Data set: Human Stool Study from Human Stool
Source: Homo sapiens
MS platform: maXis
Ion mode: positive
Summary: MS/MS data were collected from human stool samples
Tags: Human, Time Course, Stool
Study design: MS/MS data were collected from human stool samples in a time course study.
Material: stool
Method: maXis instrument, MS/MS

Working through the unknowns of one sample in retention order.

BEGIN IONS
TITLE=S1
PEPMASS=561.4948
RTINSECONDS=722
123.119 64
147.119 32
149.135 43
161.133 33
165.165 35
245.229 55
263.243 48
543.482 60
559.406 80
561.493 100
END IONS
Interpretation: Mass differences fit H2O to 543.482. By mass alone: 165.165 C12H21+, 123.119 C9H15+.

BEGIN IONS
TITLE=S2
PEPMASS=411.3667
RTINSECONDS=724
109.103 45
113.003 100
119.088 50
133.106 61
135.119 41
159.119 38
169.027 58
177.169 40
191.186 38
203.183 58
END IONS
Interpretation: Ion formula C29H47O+; adduct and structure open. This scan alone may not settle the call. Much of the strong signal is not assigned to this ion.

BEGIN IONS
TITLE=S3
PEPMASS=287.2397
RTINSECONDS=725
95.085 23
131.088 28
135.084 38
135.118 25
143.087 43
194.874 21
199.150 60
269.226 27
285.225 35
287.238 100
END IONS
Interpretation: Ion formula C20H31O+; adduct and structure open. This scan alone may not settle the call. Much of the strong signal is not assigned to this ion.

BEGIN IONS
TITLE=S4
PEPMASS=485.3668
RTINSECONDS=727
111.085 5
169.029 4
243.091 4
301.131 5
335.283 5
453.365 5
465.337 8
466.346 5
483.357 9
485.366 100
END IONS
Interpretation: Tentative composition C31H49O4+. This scan alone may not settle the call.

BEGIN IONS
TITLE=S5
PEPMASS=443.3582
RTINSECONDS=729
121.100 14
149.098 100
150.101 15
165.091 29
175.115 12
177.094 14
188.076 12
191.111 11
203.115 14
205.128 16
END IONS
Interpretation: No confident match or formula.

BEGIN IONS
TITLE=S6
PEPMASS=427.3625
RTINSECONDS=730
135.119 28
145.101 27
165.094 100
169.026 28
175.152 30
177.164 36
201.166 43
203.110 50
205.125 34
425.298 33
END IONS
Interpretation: Unknown.

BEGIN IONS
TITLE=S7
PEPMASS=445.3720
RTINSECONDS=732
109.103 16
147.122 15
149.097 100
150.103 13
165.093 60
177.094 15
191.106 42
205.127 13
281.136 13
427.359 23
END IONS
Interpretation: Tentative composition C29H49O3+. This scan alone may not settle the call.
Fragment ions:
- 109.103 C8H13+
- 149.097 C10H13O+
- 191.106 C12H15O2+
- 427.359 C29H47O2+ (loss of H2O)

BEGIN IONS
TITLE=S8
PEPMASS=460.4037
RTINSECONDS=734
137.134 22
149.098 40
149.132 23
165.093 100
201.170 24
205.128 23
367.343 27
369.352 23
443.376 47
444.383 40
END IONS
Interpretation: Mass differences fit NH3 to 443.376. By mass alone: 137.134 C10H17+. Ranked ion formulas (unconfirmed): C26H54NO5+ (score 0.15, explains 54%).

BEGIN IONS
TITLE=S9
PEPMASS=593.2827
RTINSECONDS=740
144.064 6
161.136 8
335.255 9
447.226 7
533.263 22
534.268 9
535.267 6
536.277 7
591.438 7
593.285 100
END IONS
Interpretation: Mass differences fit C2H4O2 to 533.263, C6H10O4 to 447.226.

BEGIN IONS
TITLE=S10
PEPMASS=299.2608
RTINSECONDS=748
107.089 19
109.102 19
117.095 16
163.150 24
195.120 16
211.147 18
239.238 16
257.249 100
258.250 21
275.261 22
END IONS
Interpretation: Tentative composition C18H35O3+. This scan alone may not settle the call. Much of the strong signal is not assigned to this ion.

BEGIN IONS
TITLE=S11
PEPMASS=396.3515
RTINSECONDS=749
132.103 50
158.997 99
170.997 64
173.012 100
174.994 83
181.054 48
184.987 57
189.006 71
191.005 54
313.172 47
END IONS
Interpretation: Tentative composition C24H46NO3+. This scan alone may not settle the call. Much of the strong signal is not assigned to this ion.

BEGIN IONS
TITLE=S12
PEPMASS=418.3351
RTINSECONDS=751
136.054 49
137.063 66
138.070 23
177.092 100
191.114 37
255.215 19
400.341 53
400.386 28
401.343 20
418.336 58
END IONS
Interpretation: Tentative composition C26H44NO3+. This scan alone may not settle the call. Much of the strong signal is not assigned to this ion.

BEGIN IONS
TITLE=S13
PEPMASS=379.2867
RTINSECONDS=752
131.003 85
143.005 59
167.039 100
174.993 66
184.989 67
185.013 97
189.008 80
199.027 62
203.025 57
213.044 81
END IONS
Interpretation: Tentative composition C23H39O4+. This scan alone may not settle the call. Much of the strong signal is not assigned to this ion.

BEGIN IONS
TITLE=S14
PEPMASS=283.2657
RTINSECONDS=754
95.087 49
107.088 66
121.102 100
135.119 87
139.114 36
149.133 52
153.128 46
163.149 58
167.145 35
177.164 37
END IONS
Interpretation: Ion formula C18H35O2+; adduct and structure open. This scan alone may not settle the call. Much of the strong signal is not assigned to this ion.

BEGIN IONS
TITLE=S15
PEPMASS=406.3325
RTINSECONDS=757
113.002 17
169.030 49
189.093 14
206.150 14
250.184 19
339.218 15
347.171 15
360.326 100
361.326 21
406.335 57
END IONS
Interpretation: Tentative composition C25H44NO3+. Much of the strong signal is not assigned to this ion.

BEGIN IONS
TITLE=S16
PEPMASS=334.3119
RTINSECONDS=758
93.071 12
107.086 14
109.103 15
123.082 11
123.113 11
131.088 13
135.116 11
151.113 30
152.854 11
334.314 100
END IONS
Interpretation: Tentative composition C22H40NO+. This scan alone may not settle the call.

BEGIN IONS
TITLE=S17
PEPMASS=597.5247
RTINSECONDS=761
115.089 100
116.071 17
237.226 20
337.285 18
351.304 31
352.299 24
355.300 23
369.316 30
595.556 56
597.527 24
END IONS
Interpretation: By mass alone: 116.071 C5H10NO2+.

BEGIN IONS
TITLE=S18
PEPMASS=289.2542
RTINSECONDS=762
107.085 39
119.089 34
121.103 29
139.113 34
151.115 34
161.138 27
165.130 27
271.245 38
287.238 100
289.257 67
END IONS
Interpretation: Mass differences fit H2O to 271.245. Ranked ion formulas (unconfirmed): C20H33O+ (score 0.87, explains 66%). Under C20H33O+: assigned ions: 271.245 C20H31+, 139.113 C9H15O+, 121.103 C9H13+, 107.085 C8H11+.

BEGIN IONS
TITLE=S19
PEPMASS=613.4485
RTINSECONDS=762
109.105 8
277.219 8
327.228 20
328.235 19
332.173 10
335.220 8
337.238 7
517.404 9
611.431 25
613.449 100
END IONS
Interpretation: Unassigned.

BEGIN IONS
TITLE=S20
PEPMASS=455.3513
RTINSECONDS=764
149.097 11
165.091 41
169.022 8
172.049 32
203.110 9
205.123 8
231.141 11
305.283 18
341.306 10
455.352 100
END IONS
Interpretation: Tentative composition C30H47O3+.

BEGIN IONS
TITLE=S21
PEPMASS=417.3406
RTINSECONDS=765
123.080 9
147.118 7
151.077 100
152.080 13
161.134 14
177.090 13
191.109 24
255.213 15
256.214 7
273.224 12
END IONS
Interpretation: Tentative composition C27H45O3+. This scan alone may not settle the call.
Fragment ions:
- 123.080 C8H11O+
- 147.118 C11H15+
- 151.077 C9H11O2+
- 161.134 C12H17+
- 177.090 C11H13O2+
- 191.109 C12H15O2+
- 255.213 C19H27+
- 273.224 C19H29O+
Chance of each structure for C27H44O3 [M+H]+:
- Tigogenin, CC1CCC2(OC1)OC1CC3C4CCC5CC(O)CCC5(C)C4CCC3(C)C1C2C: 0.14
- CC1CCC2(OC1)OC1CC3C4CCC5CCC(O)CC5(C)C4CCC3(C)C1C2C: 0.07
- CC1=C(CCC(C)CO)OC2CC3C4CCC5CC(O)CCC5(C)C4CCC3(C)C12: 0.06
- CC1CCC2(OC1)OC1CC3C4CCC5CCCCC5(C)C4CC(O)C3(C)C1C2C: 0.03
- something else: 0.70

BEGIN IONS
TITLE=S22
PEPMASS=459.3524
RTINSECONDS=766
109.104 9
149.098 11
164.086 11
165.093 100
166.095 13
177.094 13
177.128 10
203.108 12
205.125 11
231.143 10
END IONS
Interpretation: Ion formula C29H47O4+; adduct and structure open. This scan alone may not settle the call.
Fragment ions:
- 165.093 C10H13O2+
- 177.128 C12H17O+
- 203.108 C13H15O2+
- 205.125 C13H17O2+

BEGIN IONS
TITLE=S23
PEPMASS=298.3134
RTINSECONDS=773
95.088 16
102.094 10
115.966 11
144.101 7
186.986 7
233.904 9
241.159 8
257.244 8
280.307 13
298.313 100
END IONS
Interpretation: Tentative composition C19H40NO+. This scan alone may not settle the call.

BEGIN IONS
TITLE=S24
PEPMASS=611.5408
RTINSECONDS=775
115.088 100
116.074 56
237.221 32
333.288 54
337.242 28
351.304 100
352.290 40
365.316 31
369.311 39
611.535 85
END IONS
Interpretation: Likely formula C36H70N2O5 ([M+H]+, ion C36H71N2O5+). Class: Carboxylic acids and derivatives. This scan alone may not settle the call.
Fragment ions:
- 115.088 C5H11N2O+
- 237.221 C16H29O+
- 333.288 C21H37N2O+
- 351.304 C21H39N2O2+
- 365.316 C22H41N2O2+
- 369.311 C21H41N2O3+
- 611.535 C36H71N2O5+ precursor
Chance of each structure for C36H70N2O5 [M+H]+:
- CCCCCCCCCCCCCC(CC(=O)NC(CCCN)C(=O)O)OC(=O)CCCCCCCCCCCC(C)C (in silico): 0.06
- NAOrn 15:0/16:0, CCCCCCCCCCCCCCC(=O)OC(CCCCCCCC)CCCCCCC(=O)NC(CCCN)C(=O)O: 0.06
- CCCCCCCCCCCCCCC(=O)OC(CCCCCCCCCCCCC)CC(=O)NC(CCCN)C(=O)O (in silico): 0.03
- something else: 0.85

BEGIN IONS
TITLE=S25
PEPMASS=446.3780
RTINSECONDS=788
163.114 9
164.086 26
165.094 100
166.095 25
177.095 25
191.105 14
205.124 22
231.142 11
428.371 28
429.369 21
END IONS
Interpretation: Mass differences fit H2O to 428.371.

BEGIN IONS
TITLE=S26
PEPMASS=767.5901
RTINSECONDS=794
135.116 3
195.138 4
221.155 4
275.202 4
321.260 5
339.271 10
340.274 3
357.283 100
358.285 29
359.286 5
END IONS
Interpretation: [M+H]+ of C48H78O7; a weak lead is CC(CCC(=O)OC1CCC2(C)C(CCC3C2CC(O)C2(C)C(C(C)CCC(=O)O)CCC32)C1)C1CCC2C3CCC4CC(O)CCC4(C)C3CC(O)C12C or something close to it. Class: Steroids and steroid derivatives.
Fragment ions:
- 275.202 C18H27O2+
- 321.260 C24H33+
- 339.271 C24H35O+
- 357.283 C24H37O2+
Chance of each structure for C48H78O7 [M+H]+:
- CC(CCC(=O)OC1CCC2(C)C(C1)CC(O)C1C2CCC2(C)C(C(C)CCC(=O)O)CCC12)C1CCC2C3C(O)CC4CC(O)CCC4(C)C3CCC12C: 0.12
- CC(CCC(=O)OC1CCC2(C)C(CCC3C2CC(O)C2(C)C(C(C)CCC(=O)O)CCC32)C1)C1CCC2C3CCC4CC(O)CCC4(C)C3CC(O)C12C: 0.08
- CC(CCC(=O)O)C1CCC2C3C(O)CC4CC(OC(=O)CCC(C)C5CCC6C7CCC8CC(O)CCC8(C)C7CC(O)C56C)CCC4(C)C3CCC12C: 0.03
- CC(CCC(=O)OC1CCC2(C)C(C1)CC(O)C1C2CCC2(C)C(C(C)CCC(=O)O)CCC12)C1CCC2C3CC(O)C4CC(O)CCC4(C)C3CCC12C: 0.03
- CC(CCC(=O)OC1CC2CC(O)CCC2(C)C2CCC3(C)C(C(C)CCC(=O)O)CCC3C12)C1CCC2C3C(O)CC4CC(O)CCC4(C)C3CCC12C: 0.03
- something else: 0.71

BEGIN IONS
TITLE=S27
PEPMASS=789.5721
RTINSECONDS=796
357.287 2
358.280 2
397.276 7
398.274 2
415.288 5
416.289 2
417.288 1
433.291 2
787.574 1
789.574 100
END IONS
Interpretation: [M+Na]+ of C48H78O7; a weak lead is CC(CCC(=O)O)C1CCC2C3C(O)CC4CC(OC(=O)CCC(C)C5CCC6C7CCC8CC(O)CCC8(C)C7CC(O)C56C)CCC4(C)C3CCC12C or something close to it. This scan alone may not settle the call.
Fragment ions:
- 415.288 C26H39O4+
- 417.288 C22H41O7+
Chance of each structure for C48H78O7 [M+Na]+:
- CC(CCC(=O)O)C1CCC2C3C(O)CC4CC(OC(=O)CCC(C)C5CCC6C7CCC8CC(O)CCC8(C)C7CC(O)C56C)CCC4(C)C3CCC12C: 0.11
- CC(CCC(=O)OC1CCC2(C)C(CCC3C2CC(O)C2(C)C(C(C)CCC(=O)O)CCC32)C1)C1CCC2C3CCC4CC(O)CCC4(C)C3CC(O)C12C: 0.06
- CC(CCC(=O)OC1CCC2(C)C(C1)CC(O)C1C2CCC2(C)C(C(C)CCC(=O)O)CCC12)C1CCC2C3C(O)CC4CC(O)CCC4(C)C3CCC12C: 0.05
- something else: 0.78

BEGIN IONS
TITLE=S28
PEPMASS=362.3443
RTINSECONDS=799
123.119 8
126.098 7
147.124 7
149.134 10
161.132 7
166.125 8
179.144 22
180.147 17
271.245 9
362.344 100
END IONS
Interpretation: Tentative composition C24H44NO+. This scan alone may not settle the call.

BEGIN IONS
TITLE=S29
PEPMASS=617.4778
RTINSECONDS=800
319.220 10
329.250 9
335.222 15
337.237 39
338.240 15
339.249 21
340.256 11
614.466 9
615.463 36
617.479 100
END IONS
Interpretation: Tentative composition C36H66NaO6+. This scan alone may not settle the call.

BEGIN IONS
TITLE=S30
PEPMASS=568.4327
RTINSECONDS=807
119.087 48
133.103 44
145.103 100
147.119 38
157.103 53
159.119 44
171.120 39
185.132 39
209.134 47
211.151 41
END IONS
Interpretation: No confident match or formula.

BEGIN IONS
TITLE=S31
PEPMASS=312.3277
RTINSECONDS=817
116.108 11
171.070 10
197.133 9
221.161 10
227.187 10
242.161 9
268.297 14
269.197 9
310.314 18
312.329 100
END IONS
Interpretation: Tentative composition C20H42NO+. This scan alone may not settle the call.

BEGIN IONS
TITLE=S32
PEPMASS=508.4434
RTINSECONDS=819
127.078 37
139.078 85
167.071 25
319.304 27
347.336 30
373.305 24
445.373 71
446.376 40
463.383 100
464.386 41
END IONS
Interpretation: Mass differences fit C2H7N to 463.383.

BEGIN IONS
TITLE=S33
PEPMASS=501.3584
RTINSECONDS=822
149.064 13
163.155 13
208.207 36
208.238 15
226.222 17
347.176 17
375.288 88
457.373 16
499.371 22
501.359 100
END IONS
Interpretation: Mass differences fit CO2 to 457.373. By mass alone: 163.155 C6H19N4O+.

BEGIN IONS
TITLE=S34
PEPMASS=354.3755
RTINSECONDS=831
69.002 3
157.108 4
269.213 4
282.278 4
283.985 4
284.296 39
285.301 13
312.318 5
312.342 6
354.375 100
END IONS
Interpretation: Tentative composition C23H48NO+.
Fragment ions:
- 282.278 C18H36NO+ (loss of C5H12)
- 284.296 C18H38NO+ (loss of C5H10)
- 354.375 C23H48NO+ precursor
